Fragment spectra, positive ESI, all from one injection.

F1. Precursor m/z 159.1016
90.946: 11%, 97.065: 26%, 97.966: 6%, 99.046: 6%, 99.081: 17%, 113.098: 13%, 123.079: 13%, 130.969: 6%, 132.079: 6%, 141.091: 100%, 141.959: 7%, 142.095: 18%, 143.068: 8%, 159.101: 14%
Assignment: Ion C8H15O3+, likely [M+H]+ of C8H14O3; structure open. A better scan would help confirm this. Eluted at 1.5 min.
Peak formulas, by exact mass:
159.101 = C8H15O3+ precursor
141.091 = C8H13O2+ (loss of H2O)
99.081 = C6H11O+ (loss of C2H4O2)
97.065 = C6H9O+ (loss of C2H6O2)

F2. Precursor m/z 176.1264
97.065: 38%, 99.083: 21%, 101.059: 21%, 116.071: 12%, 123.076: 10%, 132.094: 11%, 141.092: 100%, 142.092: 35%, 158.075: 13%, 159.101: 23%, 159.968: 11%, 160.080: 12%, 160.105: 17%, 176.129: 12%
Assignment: Losses from the precursor: NH3 to 159.101. Small ions: 116.071 C5H10NO2+. Eluted at 1.6 min.

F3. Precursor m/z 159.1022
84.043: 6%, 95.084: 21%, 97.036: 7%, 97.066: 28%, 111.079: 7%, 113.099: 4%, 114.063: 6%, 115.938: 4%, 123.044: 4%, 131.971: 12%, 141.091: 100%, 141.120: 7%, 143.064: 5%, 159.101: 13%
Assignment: Ion C8H15O3+, likely [M+H]+ of C8H14O3; structure open. A better scan would help confirm this. Eluted at 1.6 min.
Peak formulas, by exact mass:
159.101 = C8H15O3+ precursor
141.091 = C8H13O2+ (loss of H2O)
97.066 = C6H9O+ (loss of C2H6O2)
95.084 = C7H11+ (loss of CH2O2 + H2O)

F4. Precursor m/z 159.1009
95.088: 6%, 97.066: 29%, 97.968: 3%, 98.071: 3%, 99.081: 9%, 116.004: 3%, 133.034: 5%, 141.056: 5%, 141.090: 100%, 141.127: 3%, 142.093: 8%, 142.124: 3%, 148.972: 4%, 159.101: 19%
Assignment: Ion C8H15O3+, likely [M+H]+ of C8H14O3; structure open. A better scan would help confirm this. Eluted at 1.7 min.
Peak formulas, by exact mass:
159.101 = C8H15O3+ precursor
141.090 = C8H13O2+ (loss of H2O)
99.081 = C6H11O+ (loss of C2H4O2)

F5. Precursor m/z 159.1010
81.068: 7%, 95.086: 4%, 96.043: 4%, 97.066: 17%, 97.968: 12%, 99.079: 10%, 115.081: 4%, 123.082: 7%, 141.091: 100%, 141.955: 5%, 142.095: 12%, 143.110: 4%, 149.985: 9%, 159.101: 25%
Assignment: Ion C8H15O3+, likely [M+H]+ of C8H14O3; structure open. A better scan would help confirm this. Eluted at 1.7 min.
Peak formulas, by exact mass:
159.101 = C8H15O3+ precursor
141.091 = C8H13O2+ (loss of H2O)
95.086 = C7H11+ (loss of CH2O2 + H2O)

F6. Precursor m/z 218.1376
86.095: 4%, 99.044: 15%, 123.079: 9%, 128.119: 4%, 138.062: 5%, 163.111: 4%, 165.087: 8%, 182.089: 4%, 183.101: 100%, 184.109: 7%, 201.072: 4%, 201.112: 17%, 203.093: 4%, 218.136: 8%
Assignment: Ion C10H20NO4+, likely [M+NH4]+ of C10H16O4; structure open. A better scan would help confirm this. Eluted at 1.7 min.
Peak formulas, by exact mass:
201.112 = C10H17O4+ (loss of NH3)
183.101 = C10H15O3+ (loss of H2O + NH3)
99.044 = C5H7O2+
Candidates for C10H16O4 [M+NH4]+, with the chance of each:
6,9-dioxo-decanoic acid, CC(=O)CCC(=O)CCCCC(=O)O (0.06)
2-[1-(carboxymethyl)cyclohexyl]acetic acid, O=C(O)CC1(CC(=O)O)CCCCC1 (0.04)
CC12CCC3(C)C(C)(OOC3(C)O1)O2 (0.03)
not listed (0.87)

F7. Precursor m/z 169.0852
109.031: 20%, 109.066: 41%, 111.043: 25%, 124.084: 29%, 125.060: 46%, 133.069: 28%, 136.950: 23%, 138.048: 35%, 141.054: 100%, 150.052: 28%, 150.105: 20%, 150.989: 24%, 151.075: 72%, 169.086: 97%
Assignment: Ion C9H13O3+, likely [M+H]+ of C9H12O3; structure open. Eluted at 1.7 min.
Peak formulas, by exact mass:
169.086 = C9H13O3+ precursor
151.075 = C9H11O2+ (loss of H2O)
141.054 = C7H9O3+ (loss of C2H4)
125.060 = C7H9O2+ (loss of C2H4O)
111.043 = C6H7O2+ (loss of C3H6O)
109.066 = C7H9O+ (loss of C2H4O2)
Candidates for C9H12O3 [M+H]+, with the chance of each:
5-ethoxy-2-methoxyphenol, CCOc1ccc(OC)c(O)c1 (0.14)
2-(4-methoxyphenoxy)ethanol, COc1ccc(OCCO)cc1 (0.05)
1-acetyl-4,4-dimethyl-3-oxabicyclo[3.1.0]hexan-2-one, CC(=O)C12CC1C(C)(C)OC2=O (0.03)
not listed (0.78)

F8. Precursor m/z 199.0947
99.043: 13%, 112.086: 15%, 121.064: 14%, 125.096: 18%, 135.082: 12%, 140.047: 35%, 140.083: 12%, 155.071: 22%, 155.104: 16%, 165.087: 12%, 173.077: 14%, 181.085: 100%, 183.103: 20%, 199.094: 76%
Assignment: Losses from the precursor: H2O to 181.085, CO2 to 155.104. Eluted at 1.7 min.

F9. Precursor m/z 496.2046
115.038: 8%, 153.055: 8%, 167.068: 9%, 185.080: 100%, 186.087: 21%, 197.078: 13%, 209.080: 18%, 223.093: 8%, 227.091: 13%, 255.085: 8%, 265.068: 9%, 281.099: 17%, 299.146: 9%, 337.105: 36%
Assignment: Tentatively Kelampayoside A, COc1cc(OC2OC(COC3OCC(O)(CO)C3O)C(O)C(O)C2O)cc(OC)c1OC or a related isomer (C20H30O13, [M+NH4]+). Eluted at 1.8 min.
Peak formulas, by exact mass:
255.085 = C12H15O6+
227.091 = C11H15O5+
209.080 = C11H13O4+
185.080 = C9H13O4+
153.055 = C8H9O3+
115.038 = C5H7O3+
Candidates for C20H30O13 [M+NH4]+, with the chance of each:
COc1cc(OC2OC(COC3OCC(O)C(O)C3O)C(O)C(O)C2O)cc(OC)c1OC (0.11)
COc1cc(OC2OC(COC3OC(CO)C(O)C3O)C(O)C(O)C2O)cc(OC)c1OC (0.06)
Kelampayoside A, COc1cc(OC2OC(COC3OCC(O)(CO)C3O)C(O)C(O)C2O)cc(OC)c1OC (0.03)
not listed (0.80)

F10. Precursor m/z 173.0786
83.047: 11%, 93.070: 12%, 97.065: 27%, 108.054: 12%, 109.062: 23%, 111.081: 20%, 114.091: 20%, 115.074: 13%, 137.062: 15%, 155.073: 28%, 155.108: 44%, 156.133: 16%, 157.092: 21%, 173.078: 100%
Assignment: Losses from the precursor: CH2O2 + H2O to 109.062. Eluted at 1.8 min.

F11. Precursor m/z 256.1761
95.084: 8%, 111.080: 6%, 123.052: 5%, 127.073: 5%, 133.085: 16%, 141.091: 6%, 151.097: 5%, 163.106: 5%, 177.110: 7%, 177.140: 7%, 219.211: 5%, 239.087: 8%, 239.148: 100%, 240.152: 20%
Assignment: [M+NH4]+ of C10H22O6, probably pentaethylene glycol, OCCOCCOCCOCCOCCO. A better scan would help confirm this. Eluted at 1.8 min.
Peak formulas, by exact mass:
239.148 = C10H23O6+ (loss of NH3)
151.097 = C6H15O4+ (*OCCOCCOCCO)
141.091 = C8H13O2+
133.085 = C6H13O3+ (*CCOCCOCCO)
111.080 = C7H11O+
Candidates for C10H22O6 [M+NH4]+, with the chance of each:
pentaethylene glycol, OCCOCCOCCOCCOCCO (0.76)
not listed (0.24)

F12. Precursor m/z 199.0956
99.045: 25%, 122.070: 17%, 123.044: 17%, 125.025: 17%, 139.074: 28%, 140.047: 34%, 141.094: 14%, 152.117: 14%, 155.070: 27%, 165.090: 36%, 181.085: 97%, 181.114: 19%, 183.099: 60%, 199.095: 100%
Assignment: Losses from the precursor: H2O to 181.085, C2H4O2 to 139.074. Small ions: 99.045 C5H7O2+. Eluted at 1.8 min.

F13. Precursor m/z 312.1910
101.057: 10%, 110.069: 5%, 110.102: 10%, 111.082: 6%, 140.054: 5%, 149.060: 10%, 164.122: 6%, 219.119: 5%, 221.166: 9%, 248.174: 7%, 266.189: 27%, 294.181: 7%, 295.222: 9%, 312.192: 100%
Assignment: Losses from the precursor: H2O to 294.181, CH2O2 + H2O to 248.174. Eluted at 1.8 min.

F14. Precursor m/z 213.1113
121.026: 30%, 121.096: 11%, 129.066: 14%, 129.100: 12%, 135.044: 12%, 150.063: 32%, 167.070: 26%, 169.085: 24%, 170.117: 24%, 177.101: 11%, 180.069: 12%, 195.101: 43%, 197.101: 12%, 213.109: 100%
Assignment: Losses from the precursor: H2O to 195.101, C2H6O to 167.070. Small ions: 121.096 C4H13N2O2+. Eluted at 1.9 min.

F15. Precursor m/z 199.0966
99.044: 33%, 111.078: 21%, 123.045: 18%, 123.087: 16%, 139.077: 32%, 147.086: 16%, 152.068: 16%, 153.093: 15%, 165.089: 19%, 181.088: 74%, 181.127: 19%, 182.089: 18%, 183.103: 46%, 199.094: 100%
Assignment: Losses from the precursor: C2H4O2 to 139.077. Small ions: 139.077 C8H11O2+, 123.045 C7H7O2+. Eluted at 1.9 min.

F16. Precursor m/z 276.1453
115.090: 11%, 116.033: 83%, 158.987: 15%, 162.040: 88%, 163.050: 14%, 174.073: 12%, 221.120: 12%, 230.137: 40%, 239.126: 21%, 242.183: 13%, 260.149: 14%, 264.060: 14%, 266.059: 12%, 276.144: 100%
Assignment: No annotation. Eluted at 1.9 min.

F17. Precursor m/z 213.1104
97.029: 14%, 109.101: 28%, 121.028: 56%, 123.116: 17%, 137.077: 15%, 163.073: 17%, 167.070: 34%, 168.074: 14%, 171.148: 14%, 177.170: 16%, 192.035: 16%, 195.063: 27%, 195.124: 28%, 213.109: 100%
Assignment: Small ions: 123.116 C9H15+, 109.101 C8H13+. Formula candidates: C11H17O4+ 0.13. Eluted at 2.0 min.

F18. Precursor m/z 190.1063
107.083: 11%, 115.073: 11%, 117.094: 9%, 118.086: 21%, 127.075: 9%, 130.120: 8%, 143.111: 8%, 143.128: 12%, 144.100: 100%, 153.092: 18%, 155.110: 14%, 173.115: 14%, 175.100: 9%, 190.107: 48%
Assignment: Tentative composition C8H16NO4+. Eluted at 2.0 min.

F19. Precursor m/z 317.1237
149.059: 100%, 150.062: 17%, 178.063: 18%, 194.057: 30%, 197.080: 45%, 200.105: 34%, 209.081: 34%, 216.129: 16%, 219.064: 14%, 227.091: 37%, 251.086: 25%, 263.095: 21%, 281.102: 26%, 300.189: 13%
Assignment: Tentative composition C14H21O8+. A better scan would help confirm this. Eluted at 2.0 min.
Peak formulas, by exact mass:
281.102 = C14H17O6+ (loss of 2 H2O)
227.091 = C11H15O5+ (loss of C3H6O3)
219.064 = C12H11O4+ (loss of C2H10O4)
209.081 = C11H13O4+
197.080 = C10H13O4+
194.057 = C10H10O4+•
178.063 = C10H10O3+•
149.059 = C9H9O2+

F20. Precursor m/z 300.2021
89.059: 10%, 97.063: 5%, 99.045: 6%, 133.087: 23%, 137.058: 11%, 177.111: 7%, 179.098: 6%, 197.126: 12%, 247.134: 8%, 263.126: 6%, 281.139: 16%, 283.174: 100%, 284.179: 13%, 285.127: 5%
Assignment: [M+NH4]+ of C12H26O7, probably Hexaethylene glycol, OCCOCCOCCOCCOCCOCCO. Likely class: Organooxygen compounds. A better scan would help confirm this. Eluted at 2.1 min.
Peak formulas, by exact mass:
283.174 = C12H27O7+ (loss of NH3)
133.087 = C6H13O3+ (*CCOCCOCCO)
99.045 = C5H7O2+
89.059 = C4H9O2+ (*CCOCCO)
Candidates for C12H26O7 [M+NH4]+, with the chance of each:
Hexaethylene glycol, OCCOCCOCCOCCOCCOCCO (0.87)
not listed (0.13)

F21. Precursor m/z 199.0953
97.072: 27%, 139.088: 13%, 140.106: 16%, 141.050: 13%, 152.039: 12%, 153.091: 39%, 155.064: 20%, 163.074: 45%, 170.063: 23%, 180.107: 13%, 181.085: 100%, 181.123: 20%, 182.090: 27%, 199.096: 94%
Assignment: Tentative composition C10H15O4+. Eluted at 2.1 min.

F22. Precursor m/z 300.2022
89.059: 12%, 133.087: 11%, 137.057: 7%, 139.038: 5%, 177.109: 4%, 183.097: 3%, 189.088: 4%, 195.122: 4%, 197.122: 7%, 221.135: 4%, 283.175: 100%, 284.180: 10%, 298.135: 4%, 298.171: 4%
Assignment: Losses from the precursor: NH3 to 283.175. Small ions: 89.059 C4H9O2+. Eluted at 2.1 min.

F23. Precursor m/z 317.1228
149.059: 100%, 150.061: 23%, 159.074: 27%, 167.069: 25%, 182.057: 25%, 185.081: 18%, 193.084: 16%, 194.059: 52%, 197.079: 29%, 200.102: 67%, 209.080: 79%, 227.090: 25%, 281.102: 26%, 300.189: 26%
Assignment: Tentative composition C14H21O8+. Eluted at 2.1 min.
Peak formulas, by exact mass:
281.102 = C14H17O6+ (loss of 2 H2O)
227.090 = C11H15O5+ (loss of C3H6O3)
209.080 = C11H13O4+
185.081 = C9H13O4+
182.057 = C9H10O4+•
167.069 = C9H11O3+
149.059 = C9H9O2+

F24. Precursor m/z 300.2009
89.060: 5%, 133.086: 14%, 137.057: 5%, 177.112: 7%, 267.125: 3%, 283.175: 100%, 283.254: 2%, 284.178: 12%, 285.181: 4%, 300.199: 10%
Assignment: Tentative composition C12H30NO7+. This ion alone may not settle the call. Eluted at 2.1 min.
Peak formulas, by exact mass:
300.199 = C12H30NO7+ precursor
283.175 = C12H27O7+ (loss of NH3)
133.086 = C6H13O3+
89.060 = C4H9O2+

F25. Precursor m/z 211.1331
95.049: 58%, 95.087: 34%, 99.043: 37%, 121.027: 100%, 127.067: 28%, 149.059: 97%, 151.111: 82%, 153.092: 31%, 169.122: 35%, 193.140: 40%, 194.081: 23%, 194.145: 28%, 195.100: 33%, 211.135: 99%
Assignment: Losses from the precursor: C2H2O to 169.122, C2H4O2 to 151.111. Formula candidates: C12H19O3+ 0.64. Assuming C12H19O3+: peaks explained: 169.122 C10H17O2+, 153.092 C9H13O2+, 151.111 C10H15O+, 149.059 C9H9O2+, 99.043 C5H7O2+, 95.049 C6H7O+. Eluted at 2.2 min.

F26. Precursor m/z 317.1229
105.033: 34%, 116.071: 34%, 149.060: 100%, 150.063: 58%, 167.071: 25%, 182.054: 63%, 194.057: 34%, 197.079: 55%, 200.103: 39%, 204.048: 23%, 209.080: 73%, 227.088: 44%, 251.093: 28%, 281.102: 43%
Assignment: Tentative composition C14H21O8+. May be an in-source fragment. Eluted at 2.2 min.

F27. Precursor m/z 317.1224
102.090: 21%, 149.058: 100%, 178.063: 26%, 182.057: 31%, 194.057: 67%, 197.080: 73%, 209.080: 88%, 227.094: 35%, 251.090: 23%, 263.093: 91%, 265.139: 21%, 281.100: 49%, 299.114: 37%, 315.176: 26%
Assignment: The ion is C14H21O8+. May be an in-source fragment. Eluted at 2.2 min.

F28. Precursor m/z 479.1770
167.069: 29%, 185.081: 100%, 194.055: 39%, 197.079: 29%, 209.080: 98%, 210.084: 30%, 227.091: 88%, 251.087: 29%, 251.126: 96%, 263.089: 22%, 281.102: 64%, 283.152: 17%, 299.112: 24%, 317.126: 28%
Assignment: [M+H]+ of C20H30O13; probably Kelampayoside A, COc1cc(OC2OC(COC3OCC(O)(CO)C3O)C(O)C(O)C2O)cc(OC)c1OC or a near isomer. Likely class: Organooxygen compounds. Eluted at 2.2 min.
Peak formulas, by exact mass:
299.112 = C14H19O7+
283.152 = C15H23O5+
281.102 = C14H17O6+
251.126 = C14H19O4+
227.091 = C11H15O5+
209.080 = C11H13O4+
197.079 = C10H13O4+
185.081 = C9H13O4+
167.069 = C9H11O3+
Candidates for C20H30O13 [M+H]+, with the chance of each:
Kelampayoside A, COc1cc(OC2OC(COC3OCC(O)(CO)C3O)C(O)C(O)C2O)cc(OC)c1OC (0.24)
COc1cc(OC2OC(COC3OCC(O)C(O)C3O)C(O)C(O)C2O)cc(OC)c1OC (0.03)
not listed (0.73)

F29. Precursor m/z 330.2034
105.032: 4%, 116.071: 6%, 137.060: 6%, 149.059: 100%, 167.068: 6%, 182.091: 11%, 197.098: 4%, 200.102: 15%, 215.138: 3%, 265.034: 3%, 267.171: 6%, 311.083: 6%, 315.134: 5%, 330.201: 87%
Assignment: Tentative composition C18H29NNaO3+. Eluted at 2.2 min.
Peak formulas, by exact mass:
330.201 = C18H29NNaO3+ precursor
267.171 = C17H24NaO+ (loss of CH5NO2)
167.068 = C7H12NaO3+
149.059 = C9H9O2+
137.060 = C8H9O2+
116.071 = C5H10NO2+
105.032 = C7H5O+

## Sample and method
Study organism: Homo sapiens
Instrument: maXis
Preparation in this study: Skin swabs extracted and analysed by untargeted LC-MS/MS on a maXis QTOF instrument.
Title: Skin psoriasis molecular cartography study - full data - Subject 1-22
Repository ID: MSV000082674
